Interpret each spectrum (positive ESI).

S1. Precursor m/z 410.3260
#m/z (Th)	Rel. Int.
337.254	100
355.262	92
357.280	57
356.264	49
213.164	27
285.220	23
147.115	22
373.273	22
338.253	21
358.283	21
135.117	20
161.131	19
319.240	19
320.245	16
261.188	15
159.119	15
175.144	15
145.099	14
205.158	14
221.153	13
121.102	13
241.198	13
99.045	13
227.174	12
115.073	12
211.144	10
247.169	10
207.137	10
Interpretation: Tentative composition C24H44NO4+. Some main peaks are unassigned, so the spectrum may be mixed. Retention time: 6.0 min.

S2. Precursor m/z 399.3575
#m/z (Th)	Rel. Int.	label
296.295	100	C19H38NO+
297.298	18
298.300	3
Interpretation: Likely pendecamaine, CCCCCCCCCCCCCCCC(=O)NCCC[N+](C)(C)CC(=O)[O-] or a close isomer (C23H46N2O3, [M+H]+). Class: Carboxylic acids and derivatives. Retention time: 6.5 min.
Possible structures for C23H46N2O3 [M+H]+ (probability): pendecamaine, CCCCCCCCCCCCCCCC(=O)NCCC[N+](C)(C)CC(=O)[O-] 0.80 | other 0.20

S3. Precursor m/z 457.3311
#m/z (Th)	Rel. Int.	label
149.096	100	C10H13O+
185.133	62	C14H17+
187.147	56	C14H19+
189.165	52
175.148	40	C13H19+
233.153	37	C15H21O2+
231.137	37	C15H19O2+
439.322	31
159.116	31	C12H15+
201.165	28
161.131	28	C12H17+
145.101	27	C11H13+
421.308	26
411.326	25	C28H43O2+ loss of CH2O2
121.101	25	C9H13+
133.103	24
147.118	23
327.266	23
173.135	23
171.114	23
193.162	22
107.086	21
177.165	18
217.159	18
225.163	17	C17H21+
393.315	17	C28H41O+ loss of CH2O2 + H2O
199.149	16
157.101	16	C12H13+
Interpretation: C29H45O4+; most likely C29H44O4 as [M+H]+. No structure assigned. Retention time: 6.4 min.
Possible structures for C29H44O4 [M+H]+ (probability): 30-Norhederagenin, C=C1CCC2(C(=O)O)CCC3(C)C(=CCC4C5(C)CCC(O)C(C)(CO)C5CCC43C)C2C1 0.11 | CC(C)=CCCC1=C2C(CC3(C)C2CC(O)C2C4(C)CCC(O)C(C)C4CCC23C)OC1=O 0.04 | other 0.85

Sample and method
Species: Mus musculus
Acquired on: impact
Sample: extract: methanol-water (1:1); health: healthy; material: caecum tissue; method: C18 RP-UHPLC, Bruker Maxis Impact, positive ESI
Study: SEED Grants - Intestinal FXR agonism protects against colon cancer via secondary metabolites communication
Keywords: SEED Grants, Mouse, GNPS, Metabolomics
Accession: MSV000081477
